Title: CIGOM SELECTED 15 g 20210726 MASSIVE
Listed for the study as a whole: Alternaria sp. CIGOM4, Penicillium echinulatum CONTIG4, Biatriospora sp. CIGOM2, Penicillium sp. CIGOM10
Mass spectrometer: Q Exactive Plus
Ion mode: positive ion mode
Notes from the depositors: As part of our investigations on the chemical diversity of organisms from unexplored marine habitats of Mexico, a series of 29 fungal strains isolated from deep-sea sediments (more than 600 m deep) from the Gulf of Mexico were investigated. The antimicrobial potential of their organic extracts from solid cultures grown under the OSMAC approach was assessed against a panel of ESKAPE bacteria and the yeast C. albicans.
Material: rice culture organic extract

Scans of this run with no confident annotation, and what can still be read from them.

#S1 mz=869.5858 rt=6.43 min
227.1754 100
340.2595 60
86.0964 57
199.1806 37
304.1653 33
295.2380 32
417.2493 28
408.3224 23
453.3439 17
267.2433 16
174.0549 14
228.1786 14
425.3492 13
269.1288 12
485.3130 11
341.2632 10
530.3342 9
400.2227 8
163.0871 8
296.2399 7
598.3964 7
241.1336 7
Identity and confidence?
Fragment formulas: 340.2595 C18H34N3O3+, 227.1754 C12H23N2O2+. Likely formula C46H76N8O8 ([M+H]+, ion C46H77N8O8+).
Structure candidates for C46H76N8O8 [M+H]+, most likely first: 0.12 CC(C)CC1NC(=O)C(CC(=O)c2ccccc2N)NC(=O)C(CC(C)C)NC(=O)C(CC(C)C)NC(=O)C(CC(C)C)NC(=O)C(CC(C)C)NC(=O)C(CC(C)C)NC1=O (in silico); 0.88 other

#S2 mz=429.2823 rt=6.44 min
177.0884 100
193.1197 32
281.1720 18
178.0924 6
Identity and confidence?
Ranked ion formulas (unconfirmed): C21H42NaO7+, score 0.64. Top candidate: [M+Na]+ of C21H42O7. If C21H42NaO7+: assigned ions: 281.1720 C14H26NaO4+, 193.1197 C10H18NaO2+.

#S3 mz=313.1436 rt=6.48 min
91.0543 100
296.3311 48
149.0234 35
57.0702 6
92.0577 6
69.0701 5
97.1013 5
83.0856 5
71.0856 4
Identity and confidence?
Fragments: 149.0234 C8H5O3+, 91.0543 C7H7+. [M+H]+ of C19H20O4; probably Benzyl butyl phthalate, CCCCOC(=O)c1ccccc1C(=O)OCc1ccccc1 or a near isomer. Likely class: Benzene and substituted derivatives.
Structure candidates for C19H20O4 [M+H]+, most likely first: 0.36 Benzyl butyl phthalate, CCCCOC(=O)c1ccccc1C(=O)OCc1ccccc1; 0.64 other

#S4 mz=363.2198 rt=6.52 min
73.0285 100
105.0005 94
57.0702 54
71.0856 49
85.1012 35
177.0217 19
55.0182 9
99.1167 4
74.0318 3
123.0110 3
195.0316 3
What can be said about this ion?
Peaks explained: 177.0217 C6H9O4S+, 105.0005 C3H5O2S+, 85.1012 C6H13+, 73.0285 C3H5O2+, 71.0856 C5H11+, 57.0702 C4H9+. Tentative composition C18H35O5S+.
Structure candidates for C18H34O5S [M+H]+, most likely first: 0.17 CCCCCCCCCCCCOC(=O)CCS(=O)CCC(=O)O (in silico); 0.83 other

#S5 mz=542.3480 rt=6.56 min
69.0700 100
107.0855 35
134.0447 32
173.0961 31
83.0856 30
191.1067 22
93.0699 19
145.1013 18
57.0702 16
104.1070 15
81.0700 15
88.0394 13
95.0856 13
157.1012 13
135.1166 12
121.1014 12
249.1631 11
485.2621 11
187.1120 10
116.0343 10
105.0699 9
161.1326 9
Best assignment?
Ranked ion formulas (unconfirmed): C32H48NO6+, score 0.85. If C32H48NO6+: fragment formulas: 191.1067 C12H15O2+, 173.0961 C12H13O+, 134.0447 C4H8NO4+, 107.0855 C8H11+, 83.0856 C6H11+, 69.0700 C5H9+.

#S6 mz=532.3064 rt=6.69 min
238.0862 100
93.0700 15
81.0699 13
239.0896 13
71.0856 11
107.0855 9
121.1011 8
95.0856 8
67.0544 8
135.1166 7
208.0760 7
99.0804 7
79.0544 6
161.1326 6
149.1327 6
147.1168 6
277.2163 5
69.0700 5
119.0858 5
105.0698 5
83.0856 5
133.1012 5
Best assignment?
Ranked ion formulas (unconfirmed): C33H42NO5+, score 0.62. If C33H42NO5+: main product ions: 238.0862 C15H12NO2+, 93.0700 C7H9+.

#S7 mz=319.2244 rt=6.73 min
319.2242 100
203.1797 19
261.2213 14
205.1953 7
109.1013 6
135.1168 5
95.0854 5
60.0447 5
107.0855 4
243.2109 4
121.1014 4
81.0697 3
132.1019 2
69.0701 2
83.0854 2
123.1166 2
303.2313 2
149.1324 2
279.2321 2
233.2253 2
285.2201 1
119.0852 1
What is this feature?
Probably FA 18:2;O, C18H32O3, as [M+Na]+. Another ion of the same compound would help confirm this.

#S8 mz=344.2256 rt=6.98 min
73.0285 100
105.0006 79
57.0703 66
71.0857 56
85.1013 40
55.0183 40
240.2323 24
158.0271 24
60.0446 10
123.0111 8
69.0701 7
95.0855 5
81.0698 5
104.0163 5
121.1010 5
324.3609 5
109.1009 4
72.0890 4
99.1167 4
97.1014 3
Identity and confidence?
Fragments: 105.0006 C3H5O2S+, 73.0285 C3H5O2+. Tentative composition C18H34NO3S+.
Structure candidates for C18H33NO3S [M+H]+, most likely first: 0.15 CCCCCCCCCCCCOC(=O)CCS(=O)CCC#N (in silico); 0.85 other

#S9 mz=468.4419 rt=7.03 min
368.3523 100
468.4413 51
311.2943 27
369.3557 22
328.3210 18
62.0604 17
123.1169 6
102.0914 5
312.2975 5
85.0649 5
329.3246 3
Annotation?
Main product ions: 368.3523 C23H46NO2+, 328.3210 C20H42NO2+, 311.2943 C20H39O2+. [M+H]+ of C29H57NO3; probably CCCCCCCCCCCCCCCCCC(=O)OCCN1C(C)(C)CC(O)CC1(C)C or a near isomer.
Structure candidates for C29H57NO3 [M+H]+, most likely first: 0.70 CCCCCCCCCCCCCCCCCC(=O)OCCN1C(C)(C)CC(O)CC1(C)C; 0.30 other

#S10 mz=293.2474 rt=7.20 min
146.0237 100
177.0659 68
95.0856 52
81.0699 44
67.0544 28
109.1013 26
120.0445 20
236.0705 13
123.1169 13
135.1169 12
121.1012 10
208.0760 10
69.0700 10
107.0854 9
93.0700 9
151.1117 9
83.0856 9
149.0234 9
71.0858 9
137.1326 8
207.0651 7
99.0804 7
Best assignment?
By mass alone: 123.1169 C9H15+, 109.1013 C8H13+, 95.0856 C7H11+, 81.0699 C6H9+, 67.0544 C5H7+.

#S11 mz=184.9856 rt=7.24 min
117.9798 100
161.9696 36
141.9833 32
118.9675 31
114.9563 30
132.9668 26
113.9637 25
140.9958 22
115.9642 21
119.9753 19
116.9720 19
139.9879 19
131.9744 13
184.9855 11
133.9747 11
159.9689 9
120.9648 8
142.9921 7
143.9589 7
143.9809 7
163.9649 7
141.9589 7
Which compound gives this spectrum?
Reads as inorganic or metal-containing ion.

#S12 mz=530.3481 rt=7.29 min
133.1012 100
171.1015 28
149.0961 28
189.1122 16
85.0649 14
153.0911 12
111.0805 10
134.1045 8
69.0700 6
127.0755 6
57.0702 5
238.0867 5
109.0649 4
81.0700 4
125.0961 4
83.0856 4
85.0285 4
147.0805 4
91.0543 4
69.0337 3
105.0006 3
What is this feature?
Peaks explained: 171.1015 C9H15O3+, 133.1012 C10H13+. Likely formula C31H44O6 ([M+NH4]+, ion C31H48NO6+).

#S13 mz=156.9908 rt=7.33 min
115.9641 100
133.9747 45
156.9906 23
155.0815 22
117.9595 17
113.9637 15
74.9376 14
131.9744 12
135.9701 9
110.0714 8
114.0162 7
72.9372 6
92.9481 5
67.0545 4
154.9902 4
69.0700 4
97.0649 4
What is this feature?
No annotation.

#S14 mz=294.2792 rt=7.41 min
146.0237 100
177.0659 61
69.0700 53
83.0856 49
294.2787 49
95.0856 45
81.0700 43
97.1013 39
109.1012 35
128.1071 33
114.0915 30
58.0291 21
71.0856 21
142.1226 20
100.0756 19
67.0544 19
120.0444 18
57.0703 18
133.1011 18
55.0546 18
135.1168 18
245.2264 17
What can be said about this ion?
Assigned ions: 95.0856 C7H11+, 83.0856 C6H11+, 69.0700 C5H9+. Composition C19H36NO+; not identified further.

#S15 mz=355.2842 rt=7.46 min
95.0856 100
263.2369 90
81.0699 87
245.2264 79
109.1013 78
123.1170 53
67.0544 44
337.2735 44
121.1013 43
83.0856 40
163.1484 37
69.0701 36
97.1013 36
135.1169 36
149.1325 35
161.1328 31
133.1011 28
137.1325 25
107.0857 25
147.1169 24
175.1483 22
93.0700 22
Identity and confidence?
Mass differences fit H2O to 337.2735. Assigned ions: 263.2369 C18H31O+, 245.2264 C18H29+, 123.1170 C9H15+, 109.1013 C8H13+, 95.0856 C7H11+, 81.0699 C6H9+. Likely formula C21H38O4 ([M+H]+, ion C21H39O4+).

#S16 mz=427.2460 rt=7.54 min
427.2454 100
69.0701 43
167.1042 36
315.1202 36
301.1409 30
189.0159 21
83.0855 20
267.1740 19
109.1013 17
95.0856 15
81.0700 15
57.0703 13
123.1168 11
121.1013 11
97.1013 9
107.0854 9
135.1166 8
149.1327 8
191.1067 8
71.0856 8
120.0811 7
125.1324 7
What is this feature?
By mass alone: 109.1013 C8H13+, 95.0856 C7H11+, 83.0855 C6H11+, 81.0700 C6H9+, 69.0701 C5H9+.

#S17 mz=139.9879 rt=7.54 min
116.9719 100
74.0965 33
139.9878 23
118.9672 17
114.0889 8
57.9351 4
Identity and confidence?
Reads as inorganic or metal-containing ion.

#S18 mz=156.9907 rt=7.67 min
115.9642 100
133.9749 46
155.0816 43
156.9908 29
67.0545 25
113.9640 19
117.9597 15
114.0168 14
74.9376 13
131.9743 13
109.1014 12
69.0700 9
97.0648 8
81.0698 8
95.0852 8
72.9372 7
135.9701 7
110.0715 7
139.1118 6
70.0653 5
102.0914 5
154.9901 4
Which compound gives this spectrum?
No confident match or formula.

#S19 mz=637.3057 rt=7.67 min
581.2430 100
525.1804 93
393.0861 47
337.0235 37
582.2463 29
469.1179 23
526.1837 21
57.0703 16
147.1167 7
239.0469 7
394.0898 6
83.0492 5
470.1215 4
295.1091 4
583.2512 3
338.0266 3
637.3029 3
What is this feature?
Mass differences fit C4H8 to 581.2430. Fragments: 581.2430 C29H43O8P2+, 525.1804 C25H35O8P2+, 469.1179 C21H27O8P2+, 393.0861 C15H23O8P2+, 337.0235 C11H15O8P2+, 57.0703 C4H9+. Tentative composition C33H51O8P2+.
Structure candidates for C33H50O8P2 [M+H]+, most likely first: 0.47 CC(C)(C)c1ccc(OP2(=O)OCC3(CO2)COP(=O)(Oc2ccc(C(C)(C)C)cc2C(C)(C)C)OC3)c(C(C)(C)C)c1; 0.53 other

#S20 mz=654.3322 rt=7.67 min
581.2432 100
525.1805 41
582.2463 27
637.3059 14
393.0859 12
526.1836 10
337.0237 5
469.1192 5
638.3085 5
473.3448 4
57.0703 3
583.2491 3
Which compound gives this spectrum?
Mass differences fit NH3 to 637.3059. Tentative composition C33H54NO8P2+. This spectrum alone may not be enough to confirm it.
Structure candidates for C33H50O8P2 [M+NH4]+, most likely first: 0.30 CC(C)(C)c1ccc(OP2(=O)OCC3(CO2)COP(=O)(Oc2ccc(C(C)(C)C)cc2C(C)(C)C)OC3)c(C(C)(C)C)c1; 0.70 other

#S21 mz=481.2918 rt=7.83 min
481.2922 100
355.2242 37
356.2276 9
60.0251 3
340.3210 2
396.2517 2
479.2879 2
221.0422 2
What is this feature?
Assigned ions: 355.2242 C21H32NaO3+, 221.0422 C9H10NaO5+. Likely formula C28H42O5 ([M+Na]+, ion C28H42NaO5+).
Structure candidates for C28H42O5 [M+Na]+, most likely first: 0.30 Chaxine B, CC(C)C(C)C=CC(C)C1CCC2C(=CC(=O)OC3(C)CCC(O)CC3=O)C(=O)CCC21C; 0.05 CC(C)C(C)C=CC(C)C1CCC2C(=CC(=O)OC3CCC(C)(O)C(=O)C3)C(=O)CCC21C; 0.65 other

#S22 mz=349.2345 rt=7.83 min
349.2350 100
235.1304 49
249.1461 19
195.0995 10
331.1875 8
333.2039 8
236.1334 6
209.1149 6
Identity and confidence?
Unknown.
